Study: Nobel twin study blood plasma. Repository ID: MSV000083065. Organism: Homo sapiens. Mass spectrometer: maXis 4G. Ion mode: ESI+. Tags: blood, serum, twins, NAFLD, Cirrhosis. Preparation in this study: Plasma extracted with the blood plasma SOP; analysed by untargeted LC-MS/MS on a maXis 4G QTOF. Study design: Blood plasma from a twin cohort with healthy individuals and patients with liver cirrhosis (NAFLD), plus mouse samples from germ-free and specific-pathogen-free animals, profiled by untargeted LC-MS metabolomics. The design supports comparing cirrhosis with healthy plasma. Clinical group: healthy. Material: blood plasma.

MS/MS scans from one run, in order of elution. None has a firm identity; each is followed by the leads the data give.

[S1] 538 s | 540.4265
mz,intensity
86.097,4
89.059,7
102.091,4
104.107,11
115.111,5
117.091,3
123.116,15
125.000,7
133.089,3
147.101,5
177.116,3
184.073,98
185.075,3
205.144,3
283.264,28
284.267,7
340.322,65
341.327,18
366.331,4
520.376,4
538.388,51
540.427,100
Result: Fragments with one fitting formula: 115.111 C7H15O+, 104.107 C5H14NO+.

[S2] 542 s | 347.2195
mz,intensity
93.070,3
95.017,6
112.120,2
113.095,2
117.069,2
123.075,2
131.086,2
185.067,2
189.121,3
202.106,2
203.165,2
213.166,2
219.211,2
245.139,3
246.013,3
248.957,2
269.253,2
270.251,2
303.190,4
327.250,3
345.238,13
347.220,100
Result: Best ion formula, uncertain: C19H32NaO4+. Another ion of the same compound would help confirm this.

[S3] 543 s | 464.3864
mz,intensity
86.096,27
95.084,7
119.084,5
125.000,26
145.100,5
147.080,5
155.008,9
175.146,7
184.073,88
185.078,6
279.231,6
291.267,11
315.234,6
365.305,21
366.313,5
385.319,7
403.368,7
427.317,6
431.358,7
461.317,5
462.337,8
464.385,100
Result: Peaks explained: 184.073 C5H15NO4P+, 86.096 C5H12N+. Best ion formula, uncertain: C25H55NO4P+. (p = 0.55)

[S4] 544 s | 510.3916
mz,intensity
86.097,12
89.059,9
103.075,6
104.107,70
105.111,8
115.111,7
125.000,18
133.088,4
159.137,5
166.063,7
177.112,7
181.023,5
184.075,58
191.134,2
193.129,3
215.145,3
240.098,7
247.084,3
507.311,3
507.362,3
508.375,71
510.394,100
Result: Assigned ions: 125.000 C2H6O4P+, 104.107 C5H14NO+, 86.097 C5H12N+. Composition C26H57NO6P+; not identified further.

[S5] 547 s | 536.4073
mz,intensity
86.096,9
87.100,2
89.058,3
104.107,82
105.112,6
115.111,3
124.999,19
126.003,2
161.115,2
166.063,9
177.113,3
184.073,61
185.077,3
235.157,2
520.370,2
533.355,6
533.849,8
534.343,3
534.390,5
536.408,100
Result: Main product ions: 184.073 C5H15NO4P+, 104.107 C5H14NO+. Tentatively the lipid LPC O-20:1 (C28H58NO6P, [M+H]+). (p = 0.54)

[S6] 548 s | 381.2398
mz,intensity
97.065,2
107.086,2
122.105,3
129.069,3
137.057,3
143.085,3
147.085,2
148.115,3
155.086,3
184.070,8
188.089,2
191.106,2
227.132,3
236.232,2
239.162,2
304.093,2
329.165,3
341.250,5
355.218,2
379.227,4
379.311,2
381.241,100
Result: Fragments with one fitting formula: 155.086 C12H11+, 97.065 C6H9O+.

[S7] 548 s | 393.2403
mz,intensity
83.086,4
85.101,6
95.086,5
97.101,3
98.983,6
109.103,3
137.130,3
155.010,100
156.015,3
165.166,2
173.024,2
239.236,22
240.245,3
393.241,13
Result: Assigned ions: 155.010 C3H8O5P+, 95.086 C7H11+, 85.101 C6H13+. Best ion formula, uncertain: C19H38O6P+. (p = 0.86).
Candidates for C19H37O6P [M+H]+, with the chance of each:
CPA(16:0/0:0), CCCCCCCCCCCCCCCC(=O)OCC1COP(=O)(O)O1 44%
none of these 56%

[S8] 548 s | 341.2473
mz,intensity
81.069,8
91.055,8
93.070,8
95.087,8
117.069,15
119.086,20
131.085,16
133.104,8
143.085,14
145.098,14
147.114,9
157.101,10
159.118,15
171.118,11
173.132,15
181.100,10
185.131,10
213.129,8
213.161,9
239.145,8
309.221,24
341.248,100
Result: Losses from the precursor: CH4O to 309.221. Composition C23H33O2+; not identified further. This scan alone may not settle the call.

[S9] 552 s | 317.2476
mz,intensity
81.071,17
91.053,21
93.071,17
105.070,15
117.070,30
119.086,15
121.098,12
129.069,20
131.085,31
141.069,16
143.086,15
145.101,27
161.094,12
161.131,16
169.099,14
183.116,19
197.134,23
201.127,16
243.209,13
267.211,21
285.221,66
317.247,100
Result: Losses from the precursor: CH4O to 285.221. Fragments: 285.221 C20H29O+, 131.085 C10H11+. Likely formula C21H32O2 ([M+H]+, ion C21H33O2+). (p = 0.74)

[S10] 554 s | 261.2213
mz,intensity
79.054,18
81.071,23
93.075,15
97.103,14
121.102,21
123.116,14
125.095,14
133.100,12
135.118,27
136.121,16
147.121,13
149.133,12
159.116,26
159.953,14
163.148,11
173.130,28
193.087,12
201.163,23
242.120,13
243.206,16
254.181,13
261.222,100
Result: Assigned ions: 159.116 C12H15+, 149.133 C11H17+, 123.116 C9H15+, 121.102 C9H13+, 81.071 C6H9+, 79.054 C6H7+. Composition C18H29O+; not identified further.

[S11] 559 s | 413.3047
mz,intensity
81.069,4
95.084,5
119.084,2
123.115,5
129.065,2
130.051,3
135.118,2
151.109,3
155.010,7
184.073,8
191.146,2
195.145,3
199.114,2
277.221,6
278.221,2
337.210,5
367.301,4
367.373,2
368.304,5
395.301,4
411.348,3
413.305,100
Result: Fragments with one fitting formula: 129.065 C5H9N2O2+.

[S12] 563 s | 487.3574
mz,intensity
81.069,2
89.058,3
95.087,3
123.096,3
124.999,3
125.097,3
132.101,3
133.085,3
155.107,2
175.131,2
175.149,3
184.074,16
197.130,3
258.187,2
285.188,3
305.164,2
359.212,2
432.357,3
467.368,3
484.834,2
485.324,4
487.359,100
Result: Fragments with one fitting formula: 155.107 C9H15O2+.

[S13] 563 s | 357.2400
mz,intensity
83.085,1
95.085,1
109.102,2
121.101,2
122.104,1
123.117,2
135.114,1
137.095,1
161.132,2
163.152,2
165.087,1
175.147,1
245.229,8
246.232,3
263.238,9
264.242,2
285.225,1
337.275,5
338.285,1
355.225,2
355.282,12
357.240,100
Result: Best ion formula, uncertain: C21H34NaO3+. This scan alone may not settle the call.

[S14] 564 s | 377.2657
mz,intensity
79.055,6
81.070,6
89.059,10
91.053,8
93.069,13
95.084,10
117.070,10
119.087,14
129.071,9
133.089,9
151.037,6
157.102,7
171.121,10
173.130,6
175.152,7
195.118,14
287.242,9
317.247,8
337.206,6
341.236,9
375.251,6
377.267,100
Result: Composition C21H38NaO4+; not identified further. Another ion of the same compound would help confirm this.

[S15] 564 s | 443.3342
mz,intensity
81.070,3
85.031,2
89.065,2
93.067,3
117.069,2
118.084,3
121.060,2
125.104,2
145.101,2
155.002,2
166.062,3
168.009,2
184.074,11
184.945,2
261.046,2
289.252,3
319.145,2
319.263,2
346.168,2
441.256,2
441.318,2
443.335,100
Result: Fragments with one fitting formula: 145.101 C11H13+, 81.070 C6H9+.

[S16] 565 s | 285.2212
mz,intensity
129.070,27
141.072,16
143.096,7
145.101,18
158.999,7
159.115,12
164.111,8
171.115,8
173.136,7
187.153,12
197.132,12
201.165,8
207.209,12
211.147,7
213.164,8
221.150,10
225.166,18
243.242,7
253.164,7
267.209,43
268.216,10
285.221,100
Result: Best ion formula, uncertain: C20H29O+.

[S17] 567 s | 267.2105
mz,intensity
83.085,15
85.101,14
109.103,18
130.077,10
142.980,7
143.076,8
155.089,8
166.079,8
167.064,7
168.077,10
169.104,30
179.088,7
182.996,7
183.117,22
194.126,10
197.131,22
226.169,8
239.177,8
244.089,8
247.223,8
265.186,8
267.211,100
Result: Best ion formula, uncertain: C20H27+. This scan alone may not settle the call.

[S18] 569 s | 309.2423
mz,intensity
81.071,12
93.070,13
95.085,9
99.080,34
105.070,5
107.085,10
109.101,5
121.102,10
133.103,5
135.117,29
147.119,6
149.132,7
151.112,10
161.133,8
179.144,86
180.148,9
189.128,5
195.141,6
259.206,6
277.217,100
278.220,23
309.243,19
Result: Main product ions: 179.144 C12H19O+, 135.117 C10H15+, 99.080 C6H11O+, 93.070 C7H9+. Composition C19H33O3+; not identified further. (p = 1.00)

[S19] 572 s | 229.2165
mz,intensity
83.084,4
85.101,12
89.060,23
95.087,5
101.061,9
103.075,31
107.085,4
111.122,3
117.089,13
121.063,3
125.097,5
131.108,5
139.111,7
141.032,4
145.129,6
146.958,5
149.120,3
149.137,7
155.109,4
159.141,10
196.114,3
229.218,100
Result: Fragments with one fitting formula: 103.075 C5H11O2+, 89.060 C4H9O2+, 85.101 C6H13+.

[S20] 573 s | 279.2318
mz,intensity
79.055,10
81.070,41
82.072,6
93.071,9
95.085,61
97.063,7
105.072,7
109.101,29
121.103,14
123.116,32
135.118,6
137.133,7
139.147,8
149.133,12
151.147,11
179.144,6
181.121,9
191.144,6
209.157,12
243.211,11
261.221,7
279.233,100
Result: Losses from the precursor: H2O to 261.221, 2 H2O to 243.211. Likely the lipid FA 18:3 (C18H30O2, [M+H]+). (p = 0.79)

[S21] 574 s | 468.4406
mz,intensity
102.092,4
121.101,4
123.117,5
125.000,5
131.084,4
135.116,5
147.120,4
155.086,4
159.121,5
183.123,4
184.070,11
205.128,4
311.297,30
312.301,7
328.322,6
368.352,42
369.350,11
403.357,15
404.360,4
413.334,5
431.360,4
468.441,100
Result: Peaks explained: 369.350 C27H45+, 368.352 C23H46NO2+, 328.322 C20H42NO2+. Best ion formula, uncertain: C29H58NO3+.

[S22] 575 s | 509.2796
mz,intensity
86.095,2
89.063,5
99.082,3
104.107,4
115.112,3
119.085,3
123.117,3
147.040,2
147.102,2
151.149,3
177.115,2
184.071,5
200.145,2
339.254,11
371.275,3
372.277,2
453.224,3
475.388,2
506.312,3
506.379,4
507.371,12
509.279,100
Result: Fragments with one fitting formula: 123.117 C9H15+, 115.112 C7H15O+, 104.107 C5H14NO+.
